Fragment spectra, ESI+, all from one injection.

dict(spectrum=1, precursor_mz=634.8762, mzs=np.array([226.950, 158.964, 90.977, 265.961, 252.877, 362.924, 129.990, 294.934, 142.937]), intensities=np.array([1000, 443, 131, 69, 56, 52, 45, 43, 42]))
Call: Reads as inorganic or metal-containing ion. Retention time: 10.3 min.

dict(spectrum=2, precursor_mz=723.5437, mzs=np.array([540.475, 721.492, 664.465, 723.540, 541.484, 665.473, 184.071, 146.981, 226.950, 666.470, 158.965, 664.405, 86.098, 720.543, 320.864, 720.485]), intensities=np.array([1000, 783, 624, 498, 372, 326, 240, 216, 196, 109, 108, 104, 81, 71, 69, 54]), annotation=["", "", "C36H68NNaO6P+ (loss of C3H9N)", "precursor", "", "", "", "C2H5NaO4P+", "", "", "", "", "", "", "", ""])
Call: C39H77N2NaO6P+; most likely C39H77N2O6P as [M+Na]+. No structure assigned. This scan alone may not settle the call. Retention time: 9.4 min.

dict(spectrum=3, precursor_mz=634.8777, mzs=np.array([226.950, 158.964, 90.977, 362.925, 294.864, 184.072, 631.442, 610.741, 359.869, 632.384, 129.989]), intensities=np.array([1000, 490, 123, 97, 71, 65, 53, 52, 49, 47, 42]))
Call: Reads as inorganic or metal-containing ion. Retention time: 9.6 min.

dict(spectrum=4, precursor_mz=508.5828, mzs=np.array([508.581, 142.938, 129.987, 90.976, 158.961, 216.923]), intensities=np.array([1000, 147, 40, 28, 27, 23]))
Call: Reads as inorganic or metal-containing ion. Retention time: 10.2 min.

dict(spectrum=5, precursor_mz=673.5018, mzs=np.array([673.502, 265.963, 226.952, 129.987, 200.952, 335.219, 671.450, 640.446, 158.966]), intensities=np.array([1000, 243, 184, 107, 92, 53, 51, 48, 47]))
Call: Reads as inorganic or metal-containing ion. Retention time: 9.9 min.

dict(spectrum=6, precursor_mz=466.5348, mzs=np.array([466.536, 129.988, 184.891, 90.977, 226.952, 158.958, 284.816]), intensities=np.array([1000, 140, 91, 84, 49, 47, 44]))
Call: Reads as inorganic or metal-containing ion. Retention time: 10.2 min.

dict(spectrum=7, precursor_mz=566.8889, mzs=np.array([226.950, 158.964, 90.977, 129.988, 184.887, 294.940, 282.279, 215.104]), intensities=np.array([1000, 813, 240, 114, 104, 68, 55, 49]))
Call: Reads as inorganic or metal-containing ion. Retention time: 9.5 min.

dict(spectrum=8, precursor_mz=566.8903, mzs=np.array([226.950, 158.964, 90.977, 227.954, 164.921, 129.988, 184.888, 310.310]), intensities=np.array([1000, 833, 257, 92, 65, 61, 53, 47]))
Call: Reads as inorganic or metal-containing ion. Retention time: 10.0 min.

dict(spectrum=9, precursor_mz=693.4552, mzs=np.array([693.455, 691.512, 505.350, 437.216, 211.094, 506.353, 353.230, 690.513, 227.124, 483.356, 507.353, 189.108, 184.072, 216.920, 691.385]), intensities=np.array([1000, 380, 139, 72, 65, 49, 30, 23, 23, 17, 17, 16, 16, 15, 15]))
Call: Ion formula probably C37H66NaO10+. This scan alone may not settle the call. Retention time: 9.0 min.

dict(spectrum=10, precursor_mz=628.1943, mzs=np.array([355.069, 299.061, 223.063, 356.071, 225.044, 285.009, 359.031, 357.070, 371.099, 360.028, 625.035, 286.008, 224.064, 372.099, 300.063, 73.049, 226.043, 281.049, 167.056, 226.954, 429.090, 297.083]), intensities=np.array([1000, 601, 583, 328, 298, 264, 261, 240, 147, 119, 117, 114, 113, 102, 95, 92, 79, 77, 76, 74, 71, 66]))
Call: Reads as siloxane background ion. Retention time: 9.0 min.

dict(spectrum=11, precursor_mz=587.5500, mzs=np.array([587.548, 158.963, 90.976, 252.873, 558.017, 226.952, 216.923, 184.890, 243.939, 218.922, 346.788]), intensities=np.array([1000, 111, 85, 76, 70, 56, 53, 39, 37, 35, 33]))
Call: Reads as inorganic or metal-containing ion. Retention time: 9.8 min.

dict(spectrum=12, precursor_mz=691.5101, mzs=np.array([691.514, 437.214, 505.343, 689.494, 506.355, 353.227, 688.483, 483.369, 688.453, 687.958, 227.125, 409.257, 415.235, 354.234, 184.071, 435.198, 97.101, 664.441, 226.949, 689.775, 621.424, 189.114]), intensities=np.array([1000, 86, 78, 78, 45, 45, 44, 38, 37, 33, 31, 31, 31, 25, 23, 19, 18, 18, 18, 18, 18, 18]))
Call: Ion formula probably C39H72NaO8+. This scan alone may not settle the call. Retention time: 9.0 min.

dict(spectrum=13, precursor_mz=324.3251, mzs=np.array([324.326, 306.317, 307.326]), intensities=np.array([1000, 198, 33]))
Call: Ion formula probably C21H42NO+. This scan alone may not settle the call. Retention time: 9.0 min.

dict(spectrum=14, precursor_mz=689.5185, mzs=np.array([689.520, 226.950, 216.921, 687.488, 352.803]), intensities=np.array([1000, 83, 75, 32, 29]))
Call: Reads as inorganic or metal-containing ion. Retention time: 9.3 min.

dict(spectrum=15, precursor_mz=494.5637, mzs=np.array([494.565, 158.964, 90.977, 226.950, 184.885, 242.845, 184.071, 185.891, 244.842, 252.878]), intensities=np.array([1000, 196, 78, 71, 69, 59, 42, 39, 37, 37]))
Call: Reads as inorganic or metal-containing ion. Retention time: 9.3 min.

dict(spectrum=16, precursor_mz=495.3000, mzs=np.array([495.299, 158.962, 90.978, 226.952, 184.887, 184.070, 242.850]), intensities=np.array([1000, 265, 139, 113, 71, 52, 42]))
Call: Composition C29H45NaO3P+; not identified further. Another ion of the same compound would help confirm this. Retention time: 9.3 min.

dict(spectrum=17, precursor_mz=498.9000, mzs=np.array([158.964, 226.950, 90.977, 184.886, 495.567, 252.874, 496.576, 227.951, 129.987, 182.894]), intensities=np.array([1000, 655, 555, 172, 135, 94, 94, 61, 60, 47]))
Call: Probably not a sample metabolite as such: salt cluster ion, C7H3O10F6Na6+. Retention time: 9.9 min.

dict(spectrum=18, precursor_mz=772.5472, mzs=np.array([184.073, 226.950, 772.552, 185.075, 362.926]), intensities=np.array([1000, 185, 139, 64, 44]), annotation=["C5H15NO4P+", "", "precursor", "", ""])
Call: Probably PC 34:3;O, C42H78NO9P, as [M+H]+. This scan alone may not settle the call. Retention time: 9.4 min.

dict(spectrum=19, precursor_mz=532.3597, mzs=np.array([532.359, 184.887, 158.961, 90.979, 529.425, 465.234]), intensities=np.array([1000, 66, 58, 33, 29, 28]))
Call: Ion formula probably C29H51NNaO6+. This scan alone may not settle the call. Retention time: 9.1 min.

dict(spectrum=20, precursor_mz=324.3253, mzs=np.array([324.326, 306.315, 85.102, 307.316, 72.045]), intensities=np.array([1000, 197, 26, 25, 21]), annotation=["precursor", "C21H40N+ (loss of H2O)", "", "", "C3H6NO+"])
Call: C21H42NO+; most likely C21H41NO as [M+H]+. No structure assigned. Retention time: 9.0 min.

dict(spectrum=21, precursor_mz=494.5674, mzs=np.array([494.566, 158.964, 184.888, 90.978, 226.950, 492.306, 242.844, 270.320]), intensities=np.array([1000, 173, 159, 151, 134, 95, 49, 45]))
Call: Reads as inorganic or metal-containing ion. This scan alone may not settle the call. Retention time: 9.9 min.

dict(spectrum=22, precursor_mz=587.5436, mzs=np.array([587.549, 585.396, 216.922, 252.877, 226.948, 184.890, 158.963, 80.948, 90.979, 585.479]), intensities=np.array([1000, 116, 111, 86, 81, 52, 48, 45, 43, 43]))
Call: Reads as inorganic or metal-containing ion. Retention time: 9.9 min.

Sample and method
Source: Mus musculus
Acquired on: impact
Preparation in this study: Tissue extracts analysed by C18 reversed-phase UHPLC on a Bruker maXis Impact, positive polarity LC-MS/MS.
This injection: material: cervix; treatment: GBS colonization; method: C18 RP-UHPLC positive maXis Impact
Accession: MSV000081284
